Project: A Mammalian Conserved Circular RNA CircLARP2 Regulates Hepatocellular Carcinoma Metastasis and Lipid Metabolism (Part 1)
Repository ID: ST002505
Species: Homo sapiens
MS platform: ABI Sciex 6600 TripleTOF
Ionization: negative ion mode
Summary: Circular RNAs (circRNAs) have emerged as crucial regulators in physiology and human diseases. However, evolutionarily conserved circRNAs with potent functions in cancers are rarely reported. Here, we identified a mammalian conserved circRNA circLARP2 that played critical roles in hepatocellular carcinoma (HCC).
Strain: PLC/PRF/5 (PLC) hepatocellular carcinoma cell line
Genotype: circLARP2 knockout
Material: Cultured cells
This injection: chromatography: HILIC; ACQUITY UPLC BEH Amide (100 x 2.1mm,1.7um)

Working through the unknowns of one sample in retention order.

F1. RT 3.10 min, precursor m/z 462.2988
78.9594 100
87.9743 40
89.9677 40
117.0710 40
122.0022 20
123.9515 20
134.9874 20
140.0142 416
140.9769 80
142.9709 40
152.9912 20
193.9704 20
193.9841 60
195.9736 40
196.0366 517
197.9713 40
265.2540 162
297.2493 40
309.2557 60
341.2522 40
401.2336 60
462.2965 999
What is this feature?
Ion formula probably C23H45NO6P-.
Peaks: 78.9594 O3P- | 117.0710 C9H9- | 193.9841 C4H5NO6P- | 196.0366 C5H11NO5P- | 265.2540 C18H33O- | 309.2557 C16H38O3P- | 462.2965 C23H45NO6P- (precursor)

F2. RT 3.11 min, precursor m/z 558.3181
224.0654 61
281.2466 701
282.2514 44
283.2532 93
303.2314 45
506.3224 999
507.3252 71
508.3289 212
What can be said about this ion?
A weak lead: LPC 18:1, C26H52NO7P, [M+Cl]-. What was isolated is the M+2 isotope of that ion.

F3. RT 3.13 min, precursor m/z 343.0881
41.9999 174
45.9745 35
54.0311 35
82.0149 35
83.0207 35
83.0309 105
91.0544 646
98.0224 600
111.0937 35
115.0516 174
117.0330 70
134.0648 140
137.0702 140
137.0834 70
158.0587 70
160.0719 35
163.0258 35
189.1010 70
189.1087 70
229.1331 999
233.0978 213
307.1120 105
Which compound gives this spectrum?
Ion formula probably C15H20ClN2O3S-. This ion alone may not settle the call.
Peaks: 41.9999 CNO- | 91.0544 C7H7- | 115.0516 C4H7N2O2- | 134.0648 C5H12NOS- | 229.1331 C14H17N2O- | 307.1120 C15H19N2O3S-

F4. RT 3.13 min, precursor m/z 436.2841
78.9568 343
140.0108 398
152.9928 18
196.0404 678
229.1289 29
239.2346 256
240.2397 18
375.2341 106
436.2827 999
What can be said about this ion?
Ion formula probably C21H43NO6P-. This scan alone may not settle the call.

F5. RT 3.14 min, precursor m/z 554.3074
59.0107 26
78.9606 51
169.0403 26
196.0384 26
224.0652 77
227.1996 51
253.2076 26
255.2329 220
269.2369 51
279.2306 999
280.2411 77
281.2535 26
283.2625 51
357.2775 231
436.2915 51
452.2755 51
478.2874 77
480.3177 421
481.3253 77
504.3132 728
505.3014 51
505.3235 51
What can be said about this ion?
Likely formula C29H48NO7P ([M-H]-, ion C29H47NO7P-). What was isolated is the M+2 isotope of that ion.

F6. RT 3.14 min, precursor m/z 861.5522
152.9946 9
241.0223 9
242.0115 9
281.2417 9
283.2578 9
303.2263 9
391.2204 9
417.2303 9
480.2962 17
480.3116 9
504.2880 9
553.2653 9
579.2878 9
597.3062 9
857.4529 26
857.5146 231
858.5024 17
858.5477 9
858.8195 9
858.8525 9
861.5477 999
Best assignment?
Ion formula probably C45H82O13P-.

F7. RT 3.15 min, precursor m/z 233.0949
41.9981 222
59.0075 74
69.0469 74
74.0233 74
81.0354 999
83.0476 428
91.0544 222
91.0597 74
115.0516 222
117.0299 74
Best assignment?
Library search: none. Formula: undetermined. Small ions: 81.0354 C5H5O-, 74.0233 C2H4NO2-, 69.0469 C3H5N2-.

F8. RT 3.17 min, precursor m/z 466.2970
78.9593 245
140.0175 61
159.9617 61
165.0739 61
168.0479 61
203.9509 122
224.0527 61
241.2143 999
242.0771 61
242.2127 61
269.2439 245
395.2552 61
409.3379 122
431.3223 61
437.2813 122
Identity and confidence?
Composition C22H45NO7P-; not identified further. This scan alone may not settle the call.

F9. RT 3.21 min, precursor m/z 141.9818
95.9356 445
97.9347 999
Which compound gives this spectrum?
Ion formula probably C2H6NO2S2-. What was isolated is the M+2 isotope of that ion.

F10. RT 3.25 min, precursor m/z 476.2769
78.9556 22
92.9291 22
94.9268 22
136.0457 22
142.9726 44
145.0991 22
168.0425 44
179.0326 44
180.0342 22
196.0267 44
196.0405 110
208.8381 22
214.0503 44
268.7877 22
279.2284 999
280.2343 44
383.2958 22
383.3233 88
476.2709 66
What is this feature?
Ion formula probably C23H43NO7P-. This scan alone may not settle the call.

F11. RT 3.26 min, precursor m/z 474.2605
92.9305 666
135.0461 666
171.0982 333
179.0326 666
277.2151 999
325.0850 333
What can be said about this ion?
Likely the lipid LPE 16:0 (C21H44NO7P, [M+Na-2H]-). This ion alone may not settle the call. The spectrum may be mixed.
Peaks: 135.0461 C8H7O2-

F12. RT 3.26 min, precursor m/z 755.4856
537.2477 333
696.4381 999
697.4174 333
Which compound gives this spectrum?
A weak lead: PA 36:4, C39H69O8P, [M+CH3COO]-. This ion alone may not settle the call.

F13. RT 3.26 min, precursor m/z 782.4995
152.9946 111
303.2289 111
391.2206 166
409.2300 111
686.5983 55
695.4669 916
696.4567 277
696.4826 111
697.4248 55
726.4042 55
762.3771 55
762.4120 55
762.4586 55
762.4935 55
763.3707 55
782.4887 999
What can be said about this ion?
Likely the lipid PS 36:4 (C42H74NO10P, [M-H]-).
Peaks: 152.9946 C3H6O5P- | 696.4567 C38H67NO8P- | 697.4248 C41H62O7P- | 782.4887 C42H73NO10P- (precursor)

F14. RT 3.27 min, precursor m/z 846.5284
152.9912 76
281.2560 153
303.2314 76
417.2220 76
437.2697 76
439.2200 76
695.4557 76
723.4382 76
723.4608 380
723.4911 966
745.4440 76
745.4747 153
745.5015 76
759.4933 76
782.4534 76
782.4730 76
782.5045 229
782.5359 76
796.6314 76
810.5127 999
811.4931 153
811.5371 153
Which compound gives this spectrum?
Ion formula probably C44H78O13P-. What was isolated is the M+1 isotope of that ion.

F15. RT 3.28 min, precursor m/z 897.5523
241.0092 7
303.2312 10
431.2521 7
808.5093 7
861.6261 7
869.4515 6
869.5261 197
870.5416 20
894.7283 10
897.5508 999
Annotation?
Ion formula probably C46H83NaO13P-. This ion alone may not settle the call.
